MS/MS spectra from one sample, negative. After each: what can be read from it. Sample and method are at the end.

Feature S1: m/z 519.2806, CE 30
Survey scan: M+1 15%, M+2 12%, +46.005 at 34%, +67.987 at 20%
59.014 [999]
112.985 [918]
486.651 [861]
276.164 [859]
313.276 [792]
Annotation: Tentative composition C25H43O11-. This ion alone may not settle the call. Some main peaks are unassigned, so the spectrum may be mixed. tR 19.5 min.

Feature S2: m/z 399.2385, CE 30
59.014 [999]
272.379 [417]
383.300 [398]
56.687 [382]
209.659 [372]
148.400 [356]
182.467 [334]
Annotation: Tentative composition C21H35O7-. Some main peaks are unassigned, so the spectrum may be mixed. The spectrum may be mixed. tR 19.7 min.

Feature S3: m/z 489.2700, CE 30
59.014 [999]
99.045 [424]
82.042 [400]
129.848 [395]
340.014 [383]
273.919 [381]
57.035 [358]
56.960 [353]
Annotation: Tentative composition C24H41O10-. This scan alone may not settle the call. Estimated probability 0.79. The spectrum may be mixed. tR 19.6 min.
Peak formulas, by exact mass: 99.045 C5H7O2- | 59.014 C2H3O2- | 57.035 C3H5O-

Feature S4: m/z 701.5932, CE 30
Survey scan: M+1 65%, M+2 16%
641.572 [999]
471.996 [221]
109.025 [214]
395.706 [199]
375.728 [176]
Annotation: Precursor loses C2H4O2 to 641.572. Formula candidates: C41H81O8- (36% of fragment height). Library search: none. tR 20.1 min.

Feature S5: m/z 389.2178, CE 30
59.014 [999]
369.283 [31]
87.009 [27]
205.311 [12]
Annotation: The ion is C19H33O8-. Estimated probability 0.95. The spectrum may be mixed. tR 19.6 min.
Peak formulas, by exact mass: 59.014 C2H3O2-

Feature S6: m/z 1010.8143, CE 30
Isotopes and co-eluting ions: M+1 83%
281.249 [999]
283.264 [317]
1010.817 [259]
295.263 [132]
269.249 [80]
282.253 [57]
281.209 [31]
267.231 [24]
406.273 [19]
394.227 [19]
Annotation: Tentative composition C59H113NO9P-. Estimated probability 0.64. tR 20.2 min.
Peak formulas, by exact mass: 1010.817 C59H113NO9P- (precursor) | 283.264 C18H35O2- | 281.249 C18H33O2- | 269.249 C17H33O2-
Possible structures for C59H114NO9P [M-H]- (probability): CCCCCCCCC=CCCCCCCCC(=O)OC(COC(=O)CCCCCCCCCCCCCCCCC)COP(=O)(O)OCCNC(=O)CCCCCCCCCCCCCCCCC (0.43) | something else (0.57)

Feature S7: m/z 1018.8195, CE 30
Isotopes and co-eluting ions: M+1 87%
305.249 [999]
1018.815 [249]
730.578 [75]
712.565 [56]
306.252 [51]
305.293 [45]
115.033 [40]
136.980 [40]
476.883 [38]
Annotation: Likely formula C61H114NO8P ([M-H]-, ion C61H113NO8P-). Class: Glycerophospholipids. Estimated probability 0.94. tR 20.3 min.
Peak formulas, by exact mass: 1018.815 C61H113NO8P- (precursor) | 712.565 C41H79NO6P- | 305.249 C20H33O2-
Possible structures for C61H114NO8P [M-H]- (probability): CCC=CCC=CCC=CCCCCCCCCCC(=O)OC(COC=CCCCCCCCCCCCCCCCC)COP(=O)(O)OCCNC(=O)CCCCCCCCCCCCCCCCC (0.06) | CCCCCC=CCC=CCC=CCCCCCCC(=O)OC(COC=CCCCCCCCCCCCCCCCCCCCCCC)COP(=O)(O)OCCNC(=O)CCCCCCCCCCC (0.03) | CCCCCC=CCC=CCC=CCCCCCCC(=O)OC(COC=CCCCCCCCCCCCCCCCCCCCC)COP(=O)(O)OCCNC(=O)CCCCCCCCCCCCC (0.03) | something else (0.88)

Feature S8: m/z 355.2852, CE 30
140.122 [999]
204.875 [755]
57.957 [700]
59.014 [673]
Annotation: Tentative composition C21H39O4-. Some main peaks are unassigned, so the spectrum may be mixed. The spectrum may be mixed. tR 19.9 min.

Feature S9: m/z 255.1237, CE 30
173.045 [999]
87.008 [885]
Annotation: Tentative composition C13H19O5-. Estimated probability 0.83. The spectrum may be mixed. tR 20.0 min.
Peak formulas, by exact mass: 173.045 C7H9O5- (loss of C6H10) | 87.008 C3H3O3-

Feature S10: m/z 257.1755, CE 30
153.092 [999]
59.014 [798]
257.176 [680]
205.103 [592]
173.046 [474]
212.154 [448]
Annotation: Likely formula C14H26O4 ([M-H]-, ion C14H25O4-). Estimated probability 0.73. The spectrum may be mixed. tR 20.1 min.
Peak formulas, by exact mass: 257.176 C14H25O4- (precursor) | 153.092 C9H13O2- | 59.014 C2H3O2-

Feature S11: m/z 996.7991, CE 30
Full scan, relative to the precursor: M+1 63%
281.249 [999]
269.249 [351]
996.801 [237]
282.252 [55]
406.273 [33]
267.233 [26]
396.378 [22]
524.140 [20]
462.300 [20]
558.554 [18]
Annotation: Likely formula C58H112NO9P ([M-H]-, ion C58H111NO9P-). Class: Glycerophospholipids. Estimated probability 0.79. tR 20.0 min.
Peak formulas, by exact mass: 996.801 C58H111NO9P- (precursor) | 281.249 C18H33O2- | 269.249 C17H33O2-
Possible structures for C58H112NO9P [M-H]- (probability): CCCCCCC=CCCCCCCCCCC(=O)OCC(COP(=O)(O)OCCNC(=O)CCCCCCCCCCCCCCCCC)OC(=O)CCCCCCCCCCCCCCCC (0.22) | CCCCCCCCC=CCCCCCCCC(=O)OC(COC(=O)CCCCCCCCCCCCCCCC)COP(=O)(O)OCCNC(=O)CCCCCCCCCCCCCCCCC (0.17) | something else (0.61)

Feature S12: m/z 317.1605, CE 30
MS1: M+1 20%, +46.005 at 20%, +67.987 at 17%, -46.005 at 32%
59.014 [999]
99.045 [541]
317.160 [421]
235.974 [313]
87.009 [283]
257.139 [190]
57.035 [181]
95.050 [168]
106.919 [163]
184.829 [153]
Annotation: Tentative composition C15H25O7-. Estimated probability 0.84. tR 19.5 min.
Peak formulas, by exact mass: 317.160 C15H25O7- (precursor) | 257.139 C13H21O5- (loss of C2H4O2) | 99.045 C5H7O2- | 95.050 C6H7O- | 87.009 C3H3O3- | 59.014 C2H3O2- | 57.035 C3H5O-

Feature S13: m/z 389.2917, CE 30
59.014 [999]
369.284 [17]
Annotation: The ion is C21H41O6-. This scan alone may not settle the call. Estimated probability 0.93. The spectrum may be mixed. tR 20.0 min.
Peak formulas, by exact mass: 59.014 C2H3O2-

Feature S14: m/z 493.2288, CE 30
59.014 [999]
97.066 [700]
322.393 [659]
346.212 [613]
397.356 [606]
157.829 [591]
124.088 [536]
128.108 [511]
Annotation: Tentative composition C22H37O12-. This ion alone may not settle the call. The spectrum may be mixed. tR 19.7 min.

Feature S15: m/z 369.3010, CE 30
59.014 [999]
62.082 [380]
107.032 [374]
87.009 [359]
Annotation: Tentative composition C22H41O4-. Estimated probability 0.72. The spectrum may be mixed. tR 19.8 min.
Peak formulas, by exact mass: 87.009 C3H3O3- | 59.014 C2H3O2-

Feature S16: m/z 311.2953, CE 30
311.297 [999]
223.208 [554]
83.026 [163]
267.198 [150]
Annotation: Likely formula C20H40O2 ([M-H]-, ion C20H39O2-). The spectrum may be mixed. tR 19.5 min.

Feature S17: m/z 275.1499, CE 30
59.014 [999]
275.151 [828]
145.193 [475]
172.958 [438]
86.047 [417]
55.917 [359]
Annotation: The ion is C13H23O6-. This scan alone may not settle the call. The spectrum may be mixed. tR 20.0 min.

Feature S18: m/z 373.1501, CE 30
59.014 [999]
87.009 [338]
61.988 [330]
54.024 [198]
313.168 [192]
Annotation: Tentative composition C17H25O9-. Estimated probability 0.87. The spectrum may be mixed. tR 19.8 min.
Peak formulas, by exact mass: 87.009 C3H3O3- | 59.014 C2H3O2-

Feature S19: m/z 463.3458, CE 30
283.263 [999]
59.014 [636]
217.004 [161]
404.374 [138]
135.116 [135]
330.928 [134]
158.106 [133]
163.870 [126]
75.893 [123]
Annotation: Formula candidates: C25H51O5S- (41% of fragment height). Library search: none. The spectrum may be mixed. tR 20.1 min.

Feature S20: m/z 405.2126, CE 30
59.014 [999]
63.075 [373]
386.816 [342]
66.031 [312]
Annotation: Tentative composition C19H33O9-. The spectrum may be mixed. tR 20.0 min.

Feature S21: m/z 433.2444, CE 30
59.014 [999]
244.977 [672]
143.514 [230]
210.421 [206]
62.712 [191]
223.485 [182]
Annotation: Tentative composition C21H37O9-. This ion alone may not settle the call. Some main peaks are unassigned, so the spectrum may be mixed. The spectrum may be mixed. tR 19.8 min.

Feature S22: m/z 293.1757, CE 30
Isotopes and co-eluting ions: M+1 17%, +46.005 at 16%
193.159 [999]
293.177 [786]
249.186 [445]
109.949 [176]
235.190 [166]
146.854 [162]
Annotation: Likely formula C17H26O4 ([M-H]-, ion C17H25O4-). Estimated probability 0.77. tR 19.7 min.
Peak formulas, by exact mass: 293.177 C17H25O4- (precursor) | 249.186 C16H25O2- (loss of CO2) | 193.159 C13H21O-

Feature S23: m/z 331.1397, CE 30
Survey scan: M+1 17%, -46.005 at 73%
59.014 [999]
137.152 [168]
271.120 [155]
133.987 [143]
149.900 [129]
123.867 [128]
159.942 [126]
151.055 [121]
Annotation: Tentative composition C15H23O8-. Estimated probability 0.63. tR 20.2 min.
Peak formulas, by exact mass: 151.055 C12H7- | 59.014 C2H3O2-

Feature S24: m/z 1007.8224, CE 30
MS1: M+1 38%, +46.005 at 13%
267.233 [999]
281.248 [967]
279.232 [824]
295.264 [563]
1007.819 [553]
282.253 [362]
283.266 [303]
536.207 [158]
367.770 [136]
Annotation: Tentative composition C60H113NO8P-. Class: Glycerophospholipids. The selected precursor is its M+1 isotope peak. Estimated probability 0.68. tR 20.0 min.

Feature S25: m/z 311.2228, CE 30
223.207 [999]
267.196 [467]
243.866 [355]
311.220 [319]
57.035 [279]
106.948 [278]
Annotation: Tentative composition C18H31O4-. Estimated probability 0.68. The spectrum may be mixed. tR 20.1 min.
Peak formulas, by exact mass: 311.220 C18H31O4- (precursor) | 267.196 C16H27O3- (loss of C2H4O) | 223.207 C15H27O- (loss of C3H4O3) | 57.035 C3H5O-

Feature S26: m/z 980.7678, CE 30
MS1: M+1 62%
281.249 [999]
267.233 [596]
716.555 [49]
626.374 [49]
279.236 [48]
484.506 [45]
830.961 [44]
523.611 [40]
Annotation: Likely formula C57H108NO9P ([M-H]-, ion C57H107NO9P-). This scan alone may not settle the call. Estimated probability 0.71. tR 19.6 min.
Peak formulas, by exact mass: 281.249 C18H33O2- | 267.233 C17H31O2-

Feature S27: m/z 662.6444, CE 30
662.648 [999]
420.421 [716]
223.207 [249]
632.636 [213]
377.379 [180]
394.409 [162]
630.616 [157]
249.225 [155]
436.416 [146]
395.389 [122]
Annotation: Likely formula C43H85NO3 ([M-H]-, ion C43H84NO3-). Class: Sphingolipids. Estimated probability 0.95. The spectrum may be mixed. tR 19.6 min.
Peak formulas, by exact mass: 662.648 C43H84NO3- (precursor) | 632.636 C42H82NO2- (loss of CH2O) | 436.416 C28H54NO2- | 420.421 C28H54NO- | 395.389 C26H51O2- | 377.379 C26H49O- | 223.207 C15H27O-

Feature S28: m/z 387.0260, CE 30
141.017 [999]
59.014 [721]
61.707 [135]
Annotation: Probably not a sample metabolite as such: salt cluster ion, C10H15O10Na4-. Estimated probability 0.95. The spectrum may be mixed. tR 19.8 min.

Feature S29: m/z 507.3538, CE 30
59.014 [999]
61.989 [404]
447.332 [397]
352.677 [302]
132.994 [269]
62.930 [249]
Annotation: Precursor loses C2H4O2 to 447.332. Formula: undetermined. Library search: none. The spectrum may be mixed. tR 19.6 min.

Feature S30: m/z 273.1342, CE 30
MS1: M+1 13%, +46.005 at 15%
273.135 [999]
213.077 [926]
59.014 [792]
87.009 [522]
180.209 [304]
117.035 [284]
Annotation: Tentative composition C13H21O6-. Estimated probability 0.89. tR 19.6 min.
Peak formulas, by exact mass: 273.135 C13H21O6- (precursor) | 213.077 C10H13O5- (loss of C3H8O) | 117.035 C8H5O- | 87.009 C3H3O3- | 59.014 C2H3O2-

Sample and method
Organism: Caenorhabditis elegans
Acquired on: Thermo Orbitrap ID-X Tribrid
Preparation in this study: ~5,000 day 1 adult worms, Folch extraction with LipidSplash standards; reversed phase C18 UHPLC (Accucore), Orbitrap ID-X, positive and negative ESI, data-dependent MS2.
Time: day 1 adult
Method: negative mode lipidomics, C18
Genotype: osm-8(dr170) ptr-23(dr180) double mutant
Material: whole worms (day 1 adults)
Medium: NGM plates with OP50, 51 mM NaCl
Data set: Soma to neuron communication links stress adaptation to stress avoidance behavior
